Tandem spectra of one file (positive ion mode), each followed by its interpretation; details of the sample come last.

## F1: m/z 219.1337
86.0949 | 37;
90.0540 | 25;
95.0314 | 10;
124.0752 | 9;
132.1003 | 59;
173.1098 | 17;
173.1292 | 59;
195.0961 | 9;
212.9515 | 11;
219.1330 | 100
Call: Ion C9H19N2O4+, likely [M+H]+ of C9H18N2O4; structure open. It comes off at 0.5 min.

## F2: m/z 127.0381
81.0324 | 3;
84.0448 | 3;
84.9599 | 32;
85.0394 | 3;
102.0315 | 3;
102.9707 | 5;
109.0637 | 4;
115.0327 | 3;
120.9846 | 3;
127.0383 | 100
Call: Likely inorganic or metal-containing ion. It comes off at 0.6 min.

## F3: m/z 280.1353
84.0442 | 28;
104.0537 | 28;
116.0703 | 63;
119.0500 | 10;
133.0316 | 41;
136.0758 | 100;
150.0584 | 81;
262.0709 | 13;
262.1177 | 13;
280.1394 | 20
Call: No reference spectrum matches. No confident formula. By mass alone: 136.0758 C8H10NO+, 116.0703 C5H10NO2+, 84.0442 C4H6NO+. Commonly read as 136.0758 (tyrosine immonium), 84.0442 (glutamate or glutamine fragment), though other structures fit. It comes off at 0.6 min.

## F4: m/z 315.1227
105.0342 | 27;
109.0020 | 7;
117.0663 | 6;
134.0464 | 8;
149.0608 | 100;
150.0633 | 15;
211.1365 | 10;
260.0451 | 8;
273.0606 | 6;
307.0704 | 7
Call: Tentative composition C18H19O5+. It comes off at 0.6 min.

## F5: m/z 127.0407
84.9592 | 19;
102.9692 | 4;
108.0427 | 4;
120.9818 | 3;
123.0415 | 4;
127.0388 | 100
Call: Likely inorganic or metal-containing ion. A better scan would help confirm this. It comes off at 0.7 min.

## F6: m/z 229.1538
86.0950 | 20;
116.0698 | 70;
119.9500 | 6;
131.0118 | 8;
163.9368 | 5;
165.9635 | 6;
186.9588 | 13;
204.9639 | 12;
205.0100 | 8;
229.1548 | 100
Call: Ion C11H21N2O3+, likely [M+H]+ of C11H20N2O3; structure open. Class: Carboxylic acids and derivatives. A better scan would help confirm this. It comes off at 0.8 min.
Ranked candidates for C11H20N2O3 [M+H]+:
H-Ile-Pro-OH, CCC(C)C(N)C(=O)N1CCCC1C(=O)O 0.09
Leucylproline, CC(C)CC(N)C(=O)N1CCCC1C(=O)O 0.07
not listed 0.84
Assigned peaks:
229.1548: precursor
116.0698: C5H10NO2+ (loss of C6H11NO)

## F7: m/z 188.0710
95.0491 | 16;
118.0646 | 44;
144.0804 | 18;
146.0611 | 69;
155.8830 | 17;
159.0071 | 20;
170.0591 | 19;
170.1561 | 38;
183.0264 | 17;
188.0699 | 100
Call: Tentative composition C11H10NO2+. It comes off at 0.9 min.

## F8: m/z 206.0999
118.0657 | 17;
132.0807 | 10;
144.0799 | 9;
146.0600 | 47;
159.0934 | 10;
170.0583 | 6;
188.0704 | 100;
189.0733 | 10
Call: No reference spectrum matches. No confident formula. By mass alone: 132.0807 C9H10N+, 118.0657 C8H8N+. It comes off at 0.9 min.

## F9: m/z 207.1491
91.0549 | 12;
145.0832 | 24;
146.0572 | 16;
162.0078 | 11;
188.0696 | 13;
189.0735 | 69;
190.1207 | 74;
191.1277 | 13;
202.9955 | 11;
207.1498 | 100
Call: Tentative composition C12H19N2O+. It comes off at 1.0 min.

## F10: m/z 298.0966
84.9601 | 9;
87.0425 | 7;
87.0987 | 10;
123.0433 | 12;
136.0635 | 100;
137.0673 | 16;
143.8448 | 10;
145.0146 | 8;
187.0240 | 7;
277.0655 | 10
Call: Ion C11H16N5O3S+, likely [M+H]+ of C11H15N5O3S; structure open. It comes off at 1.0 min.
Ranked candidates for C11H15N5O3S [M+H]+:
5'-methylthioadenosine, CSCC1OC(n2cnc3c(N)ncnc32)C(O)C1O 0.09
CSC1C(O)C(CO)OC1n1cnc2c(N)ncnc21 0.07
2-(6-aminopurin-9-yl)-5-(1-sulfanylethyl)oxolane-3,4-diol, CC(S)C1OC(n2cnc3c(N)ncnc32)C(O)C1O 0.04
not listed 0.80
Assigned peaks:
136.0635: C7H8N2O+•
123.0433: C7H7O2+ (loss of C4H9N5OS)

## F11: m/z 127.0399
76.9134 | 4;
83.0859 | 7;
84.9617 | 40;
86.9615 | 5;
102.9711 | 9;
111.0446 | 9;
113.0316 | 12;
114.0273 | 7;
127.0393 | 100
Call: Likely inorganic or metal-containing ion. A better scan would help confirm this. It comes off at 1.4 min.

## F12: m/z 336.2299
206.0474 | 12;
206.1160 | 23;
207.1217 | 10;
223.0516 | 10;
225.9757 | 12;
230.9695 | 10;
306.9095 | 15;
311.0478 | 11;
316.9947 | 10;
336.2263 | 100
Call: Tentative composition C18H30N3O3+. A better scan would help confirm this. It comes off at 1.4 min.

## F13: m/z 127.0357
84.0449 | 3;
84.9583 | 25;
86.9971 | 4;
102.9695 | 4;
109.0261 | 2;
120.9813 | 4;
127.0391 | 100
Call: Likely inorganic or metal-containing ion. It comes off at 1.5 min.

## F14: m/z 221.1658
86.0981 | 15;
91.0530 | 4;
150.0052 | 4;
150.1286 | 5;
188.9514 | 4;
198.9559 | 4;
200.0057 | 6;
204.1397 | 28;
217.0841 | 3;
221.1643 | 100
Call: Composition C13H21N2O+; not identified further. A better scan would help confirm this. It comes off at 1.6 min.

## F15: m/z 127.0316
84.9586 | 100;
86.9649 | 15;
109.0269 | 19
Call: Likely inorganic or metal-containing ion. A better scan would help confirm this. It comes off at 1.7 min.

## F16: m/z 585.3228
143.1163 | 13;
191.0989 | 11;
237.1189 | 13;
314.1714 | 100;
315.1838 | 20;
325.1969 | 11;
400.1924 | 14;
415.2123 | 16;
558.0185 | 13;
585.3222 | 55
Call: Ion C26H45N6O9+, likely [M+H]+ of C26H44N6O9; structure open. Class: Polypeptides. A better scan would help confirm this. It comes off at 1.8 min.
Ranked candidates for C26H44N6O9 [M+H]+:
CC(N)C(=O)NC(C(=O)NC(C(=O)N1CCCC1C(=O)N1CCCC1C(=O)NC(C(=O)O)C(C)O)C(C)O)C(C)C (in silico) 0.12
not listed 0.88
Assigned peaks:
585.3222: precursor
315.1838: C19H25NO3+•
314.1714: C14H24N3O5+
237.1189: C7H17N4O5+

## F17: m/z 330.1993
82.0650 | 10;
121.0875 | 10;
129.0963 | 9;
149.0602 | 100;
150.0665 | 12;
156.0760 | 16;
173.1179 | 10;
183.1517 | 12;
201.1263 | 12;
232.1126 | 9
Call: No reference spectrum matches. No confident formula. By mass alone: 173.1179 C9H17O3+, 82.0650 C5H8N+. It comes off at 2.0 min.

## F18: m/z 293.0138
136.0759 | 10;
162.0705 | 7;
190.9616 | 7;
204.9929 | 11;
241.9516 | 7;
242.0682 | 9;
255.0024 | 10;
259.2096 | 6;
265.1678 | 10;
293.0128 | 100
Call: Tentative composition C9H10N4NaO2S2+. A better scan would help confirm this. It comes off at 2.2 min.

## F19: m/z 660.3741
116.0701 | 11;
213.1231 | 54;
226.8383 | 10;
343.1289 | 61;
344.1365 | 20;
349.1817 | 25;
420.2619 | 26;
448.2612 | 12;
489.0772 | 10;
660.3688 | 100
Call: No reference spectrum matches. No confident formula. By mass alone: 116.0701 C5H10NO2+. It comes off at 2.3 min.

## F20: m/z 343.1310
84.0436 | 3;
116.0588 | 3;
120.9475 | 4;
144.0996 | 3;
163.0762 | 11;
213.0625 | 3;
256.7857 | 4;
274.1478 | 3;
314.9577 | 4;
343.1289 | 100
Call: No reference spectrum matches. No confident formula. By mass alone: 84.0436 C4H6NO+. Commonly read as 84.0436 (glutamate or glutamine fragment), though other structures fit. It comes off at 2.3 min.

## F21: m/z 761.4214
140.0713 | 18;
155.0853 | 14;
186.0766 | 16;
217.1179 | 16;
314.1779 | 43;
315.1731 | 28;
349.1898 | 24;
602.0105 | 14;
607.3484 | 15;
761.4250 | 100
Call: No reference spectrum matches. No confident formula. By mass alone: 155.0853 C12H11+. It comes off at 2.3 min.

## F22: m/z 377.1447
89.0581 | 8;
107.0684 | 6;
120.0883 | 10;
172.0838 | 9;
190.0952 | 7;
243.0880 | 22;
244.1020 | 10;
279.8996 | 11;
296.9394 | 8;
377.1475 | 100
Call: Tentatively Riboflavin, Cc1cc2nc3c(=O)[nH]c(=O)nc-3n(CC(O)C(O)C(O)CO)c2cc1C (C17H20N4O6, [M+H]+). It comes off at 2.3 min.

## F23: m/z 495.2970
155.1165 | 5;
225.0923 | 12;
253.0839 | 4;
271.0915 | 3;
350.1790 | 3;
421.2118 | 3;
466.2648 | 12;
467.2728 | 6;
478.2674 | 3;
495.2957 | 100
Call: Tentative composition C28H39N4O4+. A better scan would help confirm this. It comes off at 2.4 min.

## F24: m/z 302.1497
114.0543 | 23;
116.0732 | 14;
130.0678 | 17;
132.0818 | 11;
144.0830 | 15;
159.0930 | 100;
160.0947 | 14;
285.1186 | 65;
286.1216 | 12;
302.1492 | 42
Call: Composition C16H20N3O3+; not identified further. A better scan would help confirm this. It comes off at 2.4 min.

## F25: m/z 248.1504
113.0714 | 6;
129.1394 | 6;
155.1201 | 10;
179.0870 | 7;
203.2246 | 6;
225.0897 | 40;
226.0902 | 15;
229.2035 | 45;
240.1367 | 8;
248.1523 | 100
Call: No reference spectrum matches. No confident formula. By mass alone: 113.0714 C5H9N2O+. It comes off at 2.4 min.

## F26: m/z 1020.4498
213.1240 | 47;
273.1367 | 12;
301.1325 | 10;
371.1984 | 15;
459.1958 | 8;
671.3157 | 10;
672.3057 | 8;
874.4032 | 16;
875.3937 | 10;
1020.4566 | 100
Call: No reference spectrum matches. No confident formula. It comes off at 2.5 min.

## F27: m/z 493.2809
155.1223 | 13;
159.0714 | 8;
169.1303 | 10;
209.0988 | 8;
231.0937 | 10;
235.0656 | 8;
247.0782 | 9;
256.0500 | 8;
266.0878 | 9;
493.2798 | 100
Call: Composition C28H37N4O4+; not identified further. A better scan would help confirm this. It comes off at 2.5 min.

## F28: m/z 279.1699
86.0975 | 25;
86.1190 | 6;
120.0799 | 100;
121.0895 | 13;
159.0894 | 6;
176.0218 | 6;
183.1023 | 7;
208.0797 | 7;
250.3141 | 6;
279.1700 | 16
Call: [M+H]+ of C15H22N2O3; a weak lead is H-Phe-Leu-OH, CC(C)CC(NC(=O)C(N)Cc1ccccc1)C(=O)O or something close to it. Class: Carboxylic acids and derivatives. It comes off at 2.5 min.
Ranked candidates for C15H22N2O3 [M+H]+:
H-Phe-Leu-OH, CC(C)CC(NC(=O)C(N)Cc1ccccc1)C(=O)O 0.04
H-Leu-Phe-OH, CC(C)CC(N)C(=O)NC(Cc1ccccc1)C(=O)O 0.04
Phenylalanylisoleucine, CCC(C)C(NC(=O)C(N)Cc1ccccc1)C(=O)O 0.03
not listed 0.89
Assigned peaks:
279.1700: precursor
183.1023: C10H15O3+ (loss of C5H8N2)
121.0895: C8H11N+•
120.0799: C8H10N+ (loss of C7H13NO3)

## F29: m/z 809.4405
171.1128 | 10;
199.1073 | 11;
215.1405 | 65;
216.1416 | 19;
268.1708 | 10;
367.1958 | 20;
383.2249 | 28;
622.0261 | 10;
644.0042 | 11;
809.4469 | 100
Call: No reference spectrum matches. No confident formula. By mass alone: 171.1128 C8H15N2O2+. It comes off at 2.5 min.

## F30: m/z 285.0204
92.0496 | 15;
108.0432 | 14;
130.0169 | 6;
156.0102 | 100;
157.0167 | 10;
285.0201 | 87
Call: Likely Sulfachloropyridazine, Nc1ccc(S(=O)(=O)Nc2ccc(Cl)nn2)cc1 (C10H9ClN4O2S, [M+H]+). Class: Benzene and substituted derivatives. It comes off at 2.5 min.
Ranked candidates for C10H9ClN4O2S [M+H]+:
Sulfachloropyridazine, Nc1ccc(S(=O)(=O)Nc2ccc(Cl)nn2)cc1 0.88
Sulfaclozine, Nc1ccc(S(=O)(=O)Nc2cncc(Cl)n2)cc1 0.04
not listed 0.08
Assigned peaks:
285.0201: precursor
157.0167: C6H6ClN2O+ (loss of C4H4N2OS)
156.0102: C4H4N4OS+•
130.0169: C4H5ClN3+ (piece *Nc1ccc(Cl)nn1)
108.0432: C4H4N4+•
92.0496: C6H6N+ (piece *c1ccc(N)cc1)

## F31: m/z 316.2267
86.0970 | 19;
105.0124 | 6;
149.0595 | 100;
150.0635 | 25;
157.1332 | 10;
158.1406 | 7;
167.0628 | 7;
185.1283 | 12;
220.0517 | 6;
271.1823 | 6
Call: Ion C20H30NO2+, likely [M+H]+ of C20H29NO2; structure open. It comes off at 2.6 min.
Ranked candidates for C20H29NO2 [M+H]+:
Bremazocine, CCC12CCN(CC3(O)CC3)C(Cc3ccc(O)cc31)C2(C)C 0.42
not listed 0.58
Assigned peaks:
149.0595: C9H9O2+ (loss of C11H21N)
86.0970: C5H12N+

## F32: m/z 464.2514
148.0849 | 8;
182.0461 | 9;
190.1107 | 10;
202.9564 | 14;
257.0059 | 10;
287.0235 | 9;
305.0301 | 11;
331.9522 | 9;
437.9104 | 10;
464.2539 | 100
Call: Composition C25H35N3NaO4+; not identified further. Another ion of the same compound would help confirm this. It comes off at 2.6 min.

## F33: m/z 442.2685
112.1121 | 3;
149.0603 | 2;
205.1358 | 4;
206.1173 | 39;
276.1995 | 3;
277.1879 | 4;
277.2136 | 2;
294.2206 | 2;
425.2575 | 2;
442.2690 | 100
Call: Tentative composition C25H36N3O4+. A better scan would help confirm this. It comes off at 2.6 min.
Assigned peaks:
442.2690: precursor
294.2206: C21H28N+ (loss of C4H8N2O4)
206.1173: C12H16NO2+
149.0603: C9H9O2+
112.1121: C7H14N+

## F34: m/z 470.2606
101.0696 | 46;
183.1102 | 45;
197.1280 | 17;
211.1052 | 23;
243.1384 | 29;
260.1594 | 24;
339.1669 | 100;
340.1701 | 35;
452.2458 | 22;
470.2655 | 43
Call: Tentative composition C21H36N5O7+. It comes off at 2.8 min.
Assigned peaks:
470.2655: precursor
339.1669: C15H23N4O5+ (loss of C6H13NO2)
260.1594: C11H22N3O4+
243.1384: C16H19O2+
197.1280: C10H17N2O2+

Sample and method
Sample origin: Homo sapiens
MS platform: impact
Run details: clinical group: healthy; time: day 0; material: feces; extract: ethanol-water (9:1); method: C18 reverse phase, ESI positive, Maxis Impact HD
Project: Malawi Legume Study
